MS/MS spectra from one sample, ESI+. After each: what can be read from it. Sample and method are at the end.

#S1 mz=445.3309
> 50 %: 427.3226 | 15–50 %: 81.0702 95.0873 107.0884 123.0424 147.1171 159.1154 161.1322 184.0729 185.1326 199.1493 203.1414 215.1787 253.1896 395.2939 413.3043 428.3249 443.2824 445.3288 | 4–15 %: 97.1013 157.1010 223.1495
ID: Ion formula probably C28H45O4+. Retention time: 418 s.

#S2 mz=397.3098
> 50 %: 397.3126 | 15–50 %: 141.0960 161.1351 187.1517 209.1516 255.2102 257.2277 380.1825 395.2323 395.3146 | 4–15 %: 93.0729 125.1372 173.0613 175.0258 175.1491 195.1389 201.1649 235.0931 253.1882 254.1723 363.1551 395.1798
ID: Composition C27H41O2+; not identified further. This scan alone may not settle the call. Retention time: 418 s.

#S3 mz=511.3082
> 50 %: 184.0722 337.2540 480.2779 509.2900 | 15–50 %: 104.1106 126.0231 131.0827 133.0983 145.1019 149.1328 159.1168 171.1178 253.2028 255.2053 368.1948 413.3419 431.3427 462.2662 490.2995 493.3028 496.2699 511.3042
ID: Fragments with one fitting formula: 171.1178 C13H15+, 149.1328 C11H17+, 145.1019 C11H13+, 133.0983 C5H13N2O2+, 131.0827 C5H11N2O2+. Retention time: 407 s.

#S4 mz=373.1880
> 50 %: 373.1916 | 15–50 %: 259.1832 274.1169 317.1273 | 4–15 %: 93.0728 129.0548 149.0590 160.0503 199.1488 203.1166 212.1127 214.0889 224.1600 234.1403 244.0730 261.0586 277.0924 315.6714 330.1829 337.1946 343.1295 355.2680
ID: Neutral losses: HNCO to 330.1829, C4H8 to 317.1273. Retention time: 399 s.

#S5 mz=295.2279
> 50 %: 277.2194 [C18H29O2+ loss of H2O] | 15–50 %: 151.1120 [C10H15O+ loss of C8H16O2] 278.2172 295.2284 [C18H31O3+ precursor] | 4–15 %: 81.0348 [C5H5O+] 95.0492 [C6H7O+] 99.0852 105.0683 107.0849 135.1216 147.1171 [C11H15+ loss of C7H16O3] 161.1337 [C12H17+ loss of C6H14O3] 163.1142 165.1267 171.0996 175.1494 [C13H19+ loss of C5H12O3] 189.1196 193.1663 209.1213 241.2027 276.1400 293.1273
ID: C18H31O3+; most likely C18H30O3 as [M+H]+. No structure assigned. Estimated probability 0.71. Retention time: 362 s.

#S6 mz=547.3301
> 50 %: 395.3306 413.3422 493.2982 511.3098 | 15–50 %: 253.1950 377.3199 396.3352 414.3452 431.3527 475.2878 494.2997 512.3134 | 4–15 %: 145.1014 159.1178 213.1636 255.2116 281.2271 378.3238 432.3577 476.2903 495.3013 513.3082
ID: C28H51O8S+; most likely C28H50O8S as [M+H]+. No structure assigned. Retention time: 405 s.

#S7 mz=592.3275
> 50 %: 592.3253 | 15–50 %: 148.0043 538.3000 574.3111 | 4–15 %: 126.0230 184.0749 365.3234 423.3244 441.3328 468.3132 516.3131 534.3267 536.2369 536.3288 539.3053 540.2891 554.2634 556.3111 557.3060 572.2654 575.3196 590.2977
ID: Neutral losses: 2 H2O to 556.3111, 3 H2O to 538.3000. Retention time: 396 s.

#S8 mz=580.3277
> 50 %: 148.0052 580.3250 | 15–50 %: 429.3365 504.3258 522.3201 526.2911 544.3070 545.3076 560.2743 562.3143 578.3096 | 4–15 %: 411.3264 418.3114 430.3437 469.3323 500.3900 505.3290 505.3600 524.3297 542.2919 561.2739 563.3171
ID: No annotation. Retention time: 363 s.

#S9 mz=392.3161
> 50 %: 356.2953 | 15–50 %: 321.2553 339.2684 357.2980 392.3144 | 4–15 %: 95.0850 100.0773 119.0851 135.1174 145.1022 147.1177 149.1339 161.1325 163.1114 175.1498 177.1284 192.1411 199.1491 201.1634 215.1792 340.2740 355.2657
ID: Composition C24H42NO3+; not identified further. This scan alone may not settle the call. Retention time: 375 s.

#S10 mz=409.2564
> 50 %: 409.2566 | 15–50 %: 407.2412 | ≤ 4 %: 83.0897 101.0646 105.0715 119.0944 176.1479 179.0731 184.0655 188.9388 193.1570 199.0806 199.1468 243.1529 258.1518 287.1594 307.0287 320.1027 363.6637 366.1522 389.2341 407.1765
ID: Ion formula probably C21H38NaO6+. Retention time: 408 s.

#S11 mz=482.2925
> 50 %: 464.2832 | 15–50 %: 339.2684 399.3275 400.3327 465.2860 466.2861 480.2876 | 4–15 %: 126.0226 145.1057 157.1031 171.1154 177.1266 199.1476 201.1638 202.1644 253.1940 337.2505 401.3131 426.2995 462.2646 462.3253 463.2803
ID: Neutral losses: H2O to 464.2832. Fragments with one fitting formula: 157.1031 C12H13+. Retention time: 379 s.

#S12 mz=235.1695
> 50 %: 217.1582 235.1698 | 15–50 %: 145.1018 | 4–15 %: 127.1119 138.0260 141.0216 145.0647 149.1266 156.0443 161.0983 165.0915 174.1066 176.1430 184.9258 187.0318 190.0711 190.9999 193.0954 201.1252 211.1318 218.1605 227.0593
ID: Ion formula probably C15H23O2+. Retention time: 398 s.

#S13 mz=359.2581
> 50 %: 341.2487 [C23H33O2+ loss of H2O] | 15–50 %: 323.2372 342.2511 359.2621 [C23H35O3+ precursor] | 4–15 %: 131.0851 159.1170 [C12H15+] 161.1355 171.1161 173.1326 175.1525 199.1480 201.1272 213.1641 215.1787 227.1804 [C17H23+ loss of C6H12O3] 231.1360 239.1793 254.2041 281.2254 311.2062 | ≤ 4 %: 135.1146 273.1869
ID: Composition C23H35O3+; not identified further. Class: Steroids and steroid derivatives. This scan alone may not settle the call. Estimated probability 0.98. Retention time: 376 s.
Structure candidates for C23H38O5 [M+H-2H2O]+, most likely first: Noravicholic acid, CC(CC(=O)O)C1C(O)CC2C3C(O)CC4CC(O)CCC4(C)C3CCC21C, p=0.09 | Norcholic acid, CC(CC(=O)O)C1CCC2C3C(O)CC4CC(O)CCC4(C)C3CC(O)C12C, p=0.05 | not listed, p=0.86

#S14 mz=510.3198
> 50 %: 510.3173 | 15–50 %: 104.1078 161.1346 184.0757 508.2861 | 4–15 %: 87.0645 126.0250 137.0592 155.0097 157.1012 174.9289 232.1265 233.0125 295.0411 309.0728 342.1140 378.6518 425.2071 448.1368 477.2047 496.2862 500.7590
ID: Fragments with one fitting formula: 104.1078 C5H14NO+. Retention time: 413 s.

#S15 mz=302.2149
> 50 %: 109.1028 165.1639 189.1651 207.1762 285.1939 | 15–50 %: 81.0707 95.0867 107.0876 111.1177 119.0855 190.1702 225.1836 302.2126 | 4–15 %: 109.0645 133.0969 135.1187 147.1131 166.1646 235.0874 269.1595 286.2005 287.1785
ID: Fragments with one fitting formula: 147.1131 C6H15N2O2+, 111.1177 C8H15+, 95.0867 C7H11+, 81.0707 C6H9+. Retention time: 418 s.

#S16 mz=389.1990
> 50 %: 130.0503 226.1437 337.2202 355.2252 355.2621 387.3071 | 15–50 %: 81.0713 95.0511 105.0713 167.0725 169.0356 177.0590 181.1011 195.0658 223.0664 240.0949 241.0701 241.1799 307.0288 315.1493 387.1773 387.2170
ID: Fragments with one fitting formula: 130.0503 C5H8NO3+, 105.0713 C8H9+, 81.0713 C6H9+. Retention time: 413 s.

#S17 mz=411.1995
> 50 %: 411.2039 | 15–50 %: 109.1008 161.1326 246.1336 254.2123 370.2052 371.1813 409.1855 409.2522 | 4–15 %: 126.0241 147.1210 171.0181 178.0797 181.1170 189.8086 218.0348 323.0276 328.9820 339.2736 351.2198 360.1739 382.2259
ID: Ion formula probably C19H32NaO8+. This ion alone may not settle the call. Retention time: 412 s.

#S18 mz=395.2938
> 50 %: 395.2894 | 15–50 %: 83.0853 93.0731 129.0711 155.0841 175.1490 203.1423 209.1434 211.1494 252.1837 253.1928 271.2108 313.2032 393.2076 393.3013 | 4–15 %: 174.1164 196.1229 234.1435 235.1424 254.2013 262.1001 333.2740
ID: Fragments with one fitting formula: 129.0711 C10H9+, 83.0853 C6H11+. Retention time: 394 s.

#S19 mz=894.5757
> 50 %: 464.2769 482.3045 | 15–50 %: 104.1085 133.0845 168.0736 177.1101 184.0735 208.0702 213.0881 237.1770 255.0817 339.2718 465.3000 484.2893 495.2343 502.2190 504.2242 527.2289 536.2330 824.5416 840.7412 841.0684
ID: Fragments with one fitting formula: 104.1085 C5H14NO+. Retention time: 377 s.

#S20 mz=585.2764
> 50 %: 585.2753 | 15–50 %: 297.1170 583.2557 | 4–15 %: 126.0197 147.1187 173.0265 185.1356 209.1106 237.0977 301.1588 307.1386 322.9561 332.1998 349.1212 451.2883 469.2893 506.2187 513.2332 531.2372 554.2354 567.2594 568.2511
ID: Fragments with one fitting formula: 147.1187 C11H15+, 126.0197 C5H4NO3+. Retention time: 406 s.

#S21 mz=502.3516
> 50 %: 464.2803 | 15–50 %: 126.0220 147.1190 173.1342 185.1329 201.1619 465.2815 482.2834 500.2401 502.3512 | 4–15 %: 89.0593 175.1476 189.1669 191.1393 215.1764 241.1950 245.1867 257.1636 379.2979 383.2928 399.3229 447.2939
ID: Ion formula probably C30H48NO5+. May be an in-source fragment. Some main peaks are unassigned, so the spectrum may be mixed. Retention time: 387 s.

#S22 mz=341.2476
> 50 %: 341.2485 [C23H33O2+ precursor] | 4–15 %: 107.0870 [C8H11+] 119.0861 [C9H11+] 121.1035 133.1011 [C10H13+] 147.1182 [C11H15+ loss of C12H18O2] 161.1316 171.1185 [C13H15+ loss of C10H18O2] 173.1337 [C13H17+ loss of C10H16O2] 185.1328 [C14H17+ loss of C9H16O2] 187.1482 213.1660 [C16H21+ loss of C7H12O2] 231.1380 233.1599 247.1693 323.2384 [C23H31O+ loss of H2O] | ≤ 4 %: 93.0707 [C7H9+] 105.0707 [C8H9+] 109.1035 143.0867 [C11H11+ loss of C12H22O2] 158.1071 199.1505 [C15H19+ loss of C8H14O2]
ID: C23H33O2+; most likely C23H36O4 as [M+H-2H2O]+. No structure assigned. Class: Steroids and steroid derivatives. Estimated probability 0.81. Retention time: 375 s.
Structure candidates for C23H36O4 [M+H-2H2O]+, most likely first: CC(CC(=O)O)C1CCC2C3C=CC4CC(O)CCC4(C)C3CC(O)C12C, p=0.08 | CC(CC(=O)O)C1C=CC2C3C(O)CC4CC(O)CCC4(C)C3CCC12C (in silico), p=0.03 | not listed, p=0.89

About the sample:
Source: Mus musculus
MS platform: maXis 4G
Preparation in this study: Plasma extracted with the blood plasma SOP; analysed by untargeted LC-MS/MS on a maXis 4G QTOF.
Group: germ-free mouse
Project: Nobel twin study blood plasma
